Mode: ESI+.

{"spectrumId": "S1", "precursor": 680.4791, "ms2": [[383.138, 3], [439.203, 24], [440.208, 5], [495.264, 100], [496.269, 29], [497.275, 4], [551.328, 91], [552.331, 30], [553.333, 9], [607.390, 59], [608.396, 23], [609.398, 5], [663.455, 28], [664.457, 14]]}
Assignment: [M+NH4]+ of C42H63O4P, probably Tris(2,4-di-tert-butylphenyl)phosphate, CC(C)(C)c1ccc(OP(=O)(Oc2ccc(C(C)(C)C)cc2C(C)(C)C)Oc2ccc(C(C)(C)C)cc2C(C)(C)C)c(C(C)(C)C)c1. Likely class: Organic phosphoric acids and derivatives. Confidence 0.80. RT 588 s.
Candidates for C42H63O4P [M+NH4]+, with the chance of each: Tris(2,4-di-tert-butylphenyl)phosphate, CC(C)(C)c1ccc(OP(=O)(Oc2ccc(C(C)(C)C)cc2C(C)(C)C)Oc2ccc(C(C)(C)C)cc2C(C)(C)C)c(C(C)(C)C)c1 (80%); something else (20%)
Peaks: 439.203: C26H32O4P+; 495.264: C30H40O4P+; 551.328: C34H48O4P+; 607.390: C38H56O4P+ (C4H11N lost); 663.455: C42H64O4P+ (NH3 lost)

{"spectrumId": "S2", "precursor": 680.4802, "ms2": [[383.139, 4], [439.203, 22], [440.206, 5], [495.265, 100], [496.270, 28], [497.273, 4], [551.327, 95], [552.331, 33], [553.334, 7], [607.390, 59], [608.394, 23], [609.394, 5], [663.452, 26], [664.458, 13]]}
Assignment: [M+NH4]+ of C42H63O4P, probably Tris(2,4-di-tert-butylphenyl)phosphate, CC(C)(C)c1ccc(OP(=O)(Oc2ccc(C(C)(C)C)cc2C(C)(C)C)Oc2ccc(C(C)(C)C)cc2C(C)(C)C)c(C(C)(C)C)c1. Likely class: Organic phosphoric acids and derivatives. Confidence 0.80. RT 590 s.
Candidates for C42H63O4P [M+NH4]+, with the chance of each: Tris(2,4-di-tert-butylphenyl)phosphate, CC(C)(C)c1ccc(OP(=O)(Oc2ccc(C(C)(C)C)cc2C(C)(C)C)Oc2ccc(C(C)(C)C)cc2C(C)(C)C)c(C(C)(C)C)c1 (80%); something else (20%)
Peaks: 383.139: C22H24O4P+; 439.203: C26H32O4P+; 495.265: C30H40O4P+; 551.327: C34H48O4P+; 607.390: C38H56O4P+ (C4H11N lost); 663.452: C42H64O4P+ (NH3 lost)

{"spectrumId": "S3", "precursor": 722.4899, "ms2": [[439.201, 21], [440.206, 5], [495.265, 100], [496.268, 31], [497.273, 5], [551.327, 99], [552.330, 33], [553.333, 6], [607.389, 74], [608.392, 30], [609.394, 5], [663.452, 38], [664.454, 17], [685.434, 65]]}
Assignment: Formula candidates: C44H69NO5P+ 0.08. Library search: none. RT 594 s.

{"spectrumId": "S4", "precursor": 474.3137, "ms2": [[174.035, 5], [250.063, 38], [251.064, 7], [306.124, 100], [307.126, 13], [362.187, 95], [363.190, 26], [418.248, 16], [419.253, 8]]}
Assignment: Tentative composition C28H45NO3P+. Likely class: Benzene and substituted derivatives. Confidence 0.72. RT 596 s.
Candidates for C28H44NO3P [M+H]+, with the chance of each: CC(C)(C)c1ccc(OP(N)(=O)Oc2ccc(C(C)(C)C)cc2C(C)(C)C)c(C(C)(C)C)c1 (in silico) (18%); something else (82%)
Peaks: 250.063: C12H13NO3P+; 306.124: C16H21NO3P+; 362.187: C20H29NO3P+

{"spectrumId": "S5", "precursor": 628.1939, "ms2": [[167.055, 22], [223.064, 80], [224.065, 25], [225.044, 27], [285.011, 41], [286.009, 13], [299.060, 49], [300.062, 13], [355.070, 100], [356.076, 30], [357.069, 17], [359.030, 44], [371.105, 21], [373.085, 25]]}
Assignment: Reads as siloxane background ion. Confidence 0.95. RT 609 s.

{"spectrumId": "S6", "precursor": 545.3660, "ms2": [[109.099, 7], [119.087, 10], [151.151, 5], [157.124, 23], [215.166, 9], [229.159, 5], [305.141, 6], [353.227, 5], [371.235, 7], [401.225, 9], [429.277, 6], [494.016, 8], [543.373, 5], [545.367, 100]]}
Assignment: Tentative composition C27H54NaO9+. Another ion of the same compound would help confirm this. RT 611 s.

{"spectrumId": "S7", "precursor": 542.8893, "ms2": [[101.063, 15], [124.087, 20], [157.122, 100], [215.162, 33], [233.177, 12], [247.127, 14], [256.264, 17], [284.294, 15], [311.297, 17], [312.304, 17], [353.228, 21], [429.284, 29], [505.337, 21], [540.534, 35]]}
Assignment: By mass alone: 157.122 C9H17O2+. Formula: undetermined. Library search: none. RT 611 s.

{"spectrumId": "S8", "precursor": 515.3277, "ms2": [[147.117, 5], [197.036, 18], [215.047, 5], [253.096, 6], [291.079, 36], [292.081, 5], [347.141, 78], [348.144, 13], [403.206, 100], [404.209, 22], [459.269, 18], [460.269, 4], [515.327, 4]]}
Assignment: Likely formula C31H47O4P ([M+H]+, ion C31H48O4P+). RT 616 s.

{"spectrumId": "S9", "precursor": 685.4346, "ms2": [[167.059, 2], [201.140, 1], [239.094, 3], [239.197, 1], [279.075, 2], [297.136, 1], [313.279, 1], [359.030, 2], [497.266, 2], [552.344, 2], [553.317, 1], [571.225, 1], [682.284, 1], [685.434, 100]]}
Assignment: Tentative composition C42H63NaO4P+. Another ion of the same compound would help confirm this. RT 620 s.

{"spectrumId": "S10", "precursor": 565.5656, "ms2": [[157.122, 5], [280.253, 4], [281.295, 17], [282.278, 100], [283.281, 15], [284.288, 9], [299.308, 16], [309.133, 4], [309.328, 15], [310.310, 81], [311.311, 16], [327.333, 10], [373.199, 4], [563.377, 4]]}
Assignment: [M+H]+ of C36H72N2O2; probably N-[2-(hexadecanoylamino)ethyl]octadecanamide, CCCCCCCCCCCCCCCCCC(=O)NCCNC(=O)CCCCCCCCCCCCCCC or a near isomer. Likely class: Fatty Acyls. A better scan would help confirm this. Confidence 0.74. RT 622 s.
Candidates for C36H72N2O2 [M+H]+, with the chance of each: N-[2-(hexadecanoylamino)ethyl]octadecanamide, CCCCCCCCCCCCCCCCCC(=O)NCCNC(=O)CCCCCCCCCCCCCCC (74%); something else (26%)
Peaks: 157.122: C9H17O2+; 281.295: C18H37N2+; 282.278: C18H36NO+; 310.310: C20H40NO+

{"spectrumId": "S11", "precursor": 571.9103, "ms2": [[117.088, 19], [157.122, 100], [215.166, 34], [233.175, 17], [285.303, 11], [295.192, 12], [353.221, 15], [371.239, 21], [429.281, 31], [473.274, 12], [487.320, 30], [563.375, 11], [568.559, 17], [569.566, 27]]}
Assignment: By mass alone: 157.122 C9H17O2+. Formula: undetermined. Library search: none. RT 626 s.

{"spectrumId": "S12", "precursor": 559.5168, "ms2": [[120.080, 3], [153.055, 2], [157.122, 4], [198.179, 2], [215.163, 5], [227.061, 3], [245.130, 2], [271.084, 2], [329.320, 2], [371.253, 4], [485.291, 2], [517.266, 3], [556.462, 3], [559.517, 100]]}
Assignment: Tentative composition C34H68N2NaO2+. Another ion of the same compound would help confirm this. RT 626 s.

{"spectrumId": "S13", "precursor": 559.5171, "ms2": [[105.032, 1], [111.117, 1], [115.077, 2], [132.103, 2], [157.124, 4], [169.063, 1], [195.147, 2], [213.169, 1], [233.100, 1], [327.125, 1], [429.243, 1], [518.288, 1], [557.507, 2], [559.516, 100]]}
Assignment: Tentative composition C34H68N2NaO2+. Another ion of the same compound would help confirm this. RT 627 s.

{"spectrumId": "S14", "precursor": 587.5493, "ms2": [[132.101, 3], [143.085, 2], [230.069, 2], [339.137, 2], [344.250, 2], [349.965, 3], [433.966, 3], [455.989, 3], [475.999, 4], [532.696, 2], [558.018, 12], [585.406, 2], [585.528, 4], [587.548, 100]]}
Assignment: The ion is C36H72N2NaO2+. Another ion of the same compound would help confirm this. RT 631 s.

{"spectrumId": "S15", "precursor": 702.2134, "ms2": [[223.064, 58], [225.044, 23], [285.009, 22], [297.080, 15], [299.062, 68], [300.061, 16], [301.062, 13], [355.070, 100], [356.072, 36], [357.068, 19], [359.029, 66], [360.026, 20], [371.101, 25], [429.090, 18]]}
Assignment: Reads as siloxane background ion. Confidence 0.95. RT 634 s.

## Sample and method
Sample origin: Cutibacterium acnes
Mass spectrometer: maXis
Sample metadata: setting: anaerobic; medium: BHI with XAD16; extract: methanol-water (4:1); strain: KPA171202; material: culture XAD16 extract; method: C18 reversed phase, maXis Q-TOF, ESI positive; treatment: monoculture
Data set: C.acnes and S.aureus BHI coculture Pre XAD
